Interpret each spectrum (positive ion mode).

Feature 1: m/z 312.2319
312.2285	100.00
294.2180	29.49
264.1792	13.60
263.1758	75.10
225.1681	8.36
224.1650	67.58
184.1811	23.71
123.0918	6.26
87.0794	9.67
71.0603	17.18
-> Neutral losses: H2O to 294.2180. Formula candidates: C16H30N3O3+, score 0.80. The first would be C16H29N3O3 as [M+H]+. Under C16H30N3O3+: peaks explained: 294.2180 C16H28N3O2+, 263.1758 C15H23N2O2+, 224.1650 C13H22NO2+, 184.1811 C10H22N3+, 123.0918 C7H11N2+, 71.0603 C3H7N2+. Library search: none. RT = 926 s

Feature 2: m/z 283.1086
283.1067	50.73 [precursor]
241.0992	33.37
225.0190	23.18
215.1195	36.01
195.1385	23.47
103.0754	29.15
89.0593	100.00
86.0961	29.74
70.0651	36.89 [C4H8N+]
59.0490	50.88 [C3H7O+]
-> Best ion formula, uncertain: C16H15N2O3+. A better scan would help confirm this. RT = 916 s

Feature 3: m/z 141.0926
126.0322	15.25
113.0298	12.66
96.0891	8.52
95.0855	55.76 [C7H11+]
93.0701	9.14 [C7H9+]
91.0539	8.26 [C7H7+]
86.0683	8.52
85.0650	100.00 [C5H9O+]
81.0695	19.25 [C6H9+]
67.0541	67.97 [C5H7+]
-> Likely formula C8H12O2 ([M+H]+, ion C8H13O2+). RT = 907 s

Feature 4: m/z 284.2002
284.1975	100.00 [precursor]
242.1754	8.61 [C13H24NO3+]
231.1498	5.87 [C14H19N2O+]
224.1646	12.26 [C13H22NO2+]
199.1636	5.40
198.1606	54.25 [C10H20N3O+]
181.1338	16.08 [C10H17N2O+]
121.1013	7.91 [C9H13+]
95.0859	4.71 [C7H11+]
81.0702	4.62 [C6H9+]
-> Best ion formula, uncertain: C14H26N3O3+. RT = 898 s

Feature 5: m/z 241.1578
220.0557	11.89
215.1185	55.37
181.1339	81.40 [C10H17N2O+]
153.1384	89.36 [C9H17N2+]
125.0714	11.32 [C6H9N2O+]
124.1126	25.07 [C8H14N+]
113.0709	100.00 [C5H9N2O+]
96.0445	15.12 [C5H6NO+]
70.0653	40.14 [C4H8N+]
69.0700	38.38 [C5H9+]
-> Likely formula C12H20N2O3 ([M+H]+, ion C12H21N2O3+). RT = 923 s

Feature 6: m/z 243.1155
216.1215	13.79
215.1183	100.00 [C13H15N2O+]
172.1333	14.59
137.0963	11.33
119.0857	13.43 [C9H11+]
118.0653	15.95 [C8H8N+]
95.0857	17.82 [C7H11+]
91.0544	20.45 [C7H7+]
71.0603	20.83 [C3H7N2+]
70.0650	77.20 [C4H8N+]
-> Likely formula C14H14N2O2 ([M+H]+, ion C14H15N2O2+). Class: Carboxylic acids and derivatives. RT = 915 s.
Structure candidates, most likely first: O=C1NC(=Cc2ccccc2)C(=O)N2CCCC12 as [M+H]+ (0.41); cyclo(-L-Phe-D-6-Hyp), O=C1C(Cc2ccccc2)N=C(O)C2(O)CCCN12 as [M+H-H2O]+ (0.10); O=C1NC(C(O)c2ccccc2)C(=O)N2CCCC12 as [M+H-H2O]+ (0.06); Penicillatide B, O=C1NC(O)(Cc2ccccc2)C(=O)N2CCCC12 as [M+H-H2O]+ (0.04); none of these (0.39)

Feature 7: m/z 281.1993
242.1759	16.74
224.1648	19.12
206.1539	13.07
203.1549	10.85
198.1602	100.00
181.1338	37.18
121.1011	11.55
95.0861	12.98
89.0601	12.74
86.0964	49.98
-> Low-mass fragments fit 121.1011 C9H13+, 95.0861 C7H11+, 89.0601 C4H9O2+, 86.0964 C5H12N+. Formula candidates: C14H25N4O2+, score 0.21. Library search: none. RT = 898 s

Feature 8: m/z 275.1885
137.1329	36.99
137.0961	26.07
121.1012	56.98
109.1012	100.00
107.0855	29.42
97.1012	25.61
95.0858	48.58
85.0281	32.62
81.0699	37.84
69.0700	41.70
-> Low-mass fragments fit 137.1329 C10H17+, 109.1012 C8H13+, 97.1012 C7H13+, 95.0858 C7H11+, 81.0699 C6H9+, 69.0700 C5H9+. No formula scored well. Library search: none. RT = 904 s

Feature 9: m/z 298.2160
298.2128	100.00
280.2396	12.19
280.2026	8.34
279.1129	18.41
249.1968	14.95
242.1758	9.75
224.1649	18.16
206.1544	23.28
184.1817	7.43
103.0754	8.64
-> Neutral losses: H2O to 280.2026. No formula scored well. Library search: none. RT = 920 s

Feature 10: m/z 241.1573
215.1180	24.87
182.1361	14.72
181.1337	81.59 [C10H17N2O+]
163.1233	18.84 [C10H15N2+]
153.1387	100.00 [C9H17N2+]
124.1124	22.38 [C8H14N+]
113.0710	86.87 [C5H9N2O+]
96.0447	17.65 [C5H6NO+]
70.0650	19.45 [C4H8N+]
69.0701	44.02 [C5H9+]
-> Likely formula C12H20N2O3 ([M+H]+, ion C12H21N2O3+). RT = 925 s

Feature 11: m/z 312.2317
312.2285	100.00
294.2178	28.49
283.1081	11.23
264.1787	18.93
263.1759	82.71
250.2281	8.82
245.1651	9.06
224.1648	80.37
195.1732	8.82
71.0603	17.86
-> Neutral losses: H2O to 294.2178. Formula candidates: C16H30N3O3+, score 0.84. The first would be C16H29N3O3 as [M+H]+. Under C16H30N3O3+: peaks explained: 294.2178 C16H28N3O2+, 263.1759 C15H23N2O2+, 250.2281 C15H28N3+, 245.1651 C15H21N2O+, 224.1648 C13H22NO2+, 71.0603 C3H7N2+. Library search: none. RT = 918 s

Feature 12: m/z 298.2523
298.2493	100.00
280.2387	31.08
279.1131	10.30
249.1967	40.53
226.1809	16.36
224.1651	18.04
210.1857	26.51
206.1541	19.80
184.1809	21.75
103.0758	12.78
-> Neutral losses: H2O to 280.2387. Formula candidates: C16H32N3O2+, score 0.87. The first would be C16H31N3O2 as [M+H]+. Under C16H32N3O2+: fragment formulas: 280.2387 C16H30N3O+, 249.1967 C15H25N2O+, 226.1809 C13H24NO2+, 224.1651 C13H22NO2+, 210.1857 C13H24NO+, 206.1541 C13H20NO+, 184.1809 C10H22N3+, 103.0758 C5H11O2+. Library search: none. RT = 921 s

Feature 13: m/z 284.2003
284.1974	100.00 [precursor]
242.1759	8.35 [C13H24NO3+]
231.1501	5.49 [C14H19N2O+]
224.1652	9.44 [C13H22NO2+]
206.1546	4.56 [C13H20NO+]
199.1637	6.05
198.1604	48.73 [C10H20N3O+]
181.1340	15.89 [C10H17N2O+]
121.1014	8.33 [C9H13+]
95.0856	4.74 [C7H11+]
-> Best ion formula, uncertain: C14H26N3O3+. RT = 899 s

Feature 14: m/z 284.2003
284.1972	100.00 [precursor]
242.1757	8.16 [C13H24NO3+]
231.1495	8.91 [C14H19N2O+]
224.1643	9.86 [C13H22NO2+]
199.1628	8.23
198.1606	50.24 [C10H20N3O+]
181.1334	17.93 [C10H17N2O+]
121.1013	9.42 [C9H13+]
95.0858	5.37 [C7H11+]
81.0699	5.76 [C6H9+]
-> Best ion formula, uncertain: C14H26N3O3+. RT = 901 s

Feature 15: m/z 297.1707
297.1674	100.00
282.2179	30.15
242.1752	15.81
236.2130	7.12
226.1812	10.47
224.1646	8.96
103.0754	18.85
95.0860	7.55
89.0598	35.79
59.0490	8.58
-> Low-mass fragments fit 95.0860 C7H11+, 89.0598 C4H9O2+, 59.0490 C3H7O+. No formula scored well. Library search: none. RT = 901 s

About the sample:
Organism: Nocardia
Instrument: maXis
Preparation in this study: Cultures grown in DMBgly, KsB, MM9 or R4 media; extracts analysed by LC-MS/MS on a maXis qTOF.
This injection: medium: MM9; strain: IFM0406
Data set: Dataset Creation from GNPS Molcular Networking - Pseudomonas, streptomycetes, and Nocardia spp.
Keywords: paired omics, Pseudomonas, Nocardia, Streptomycetes
MassIVE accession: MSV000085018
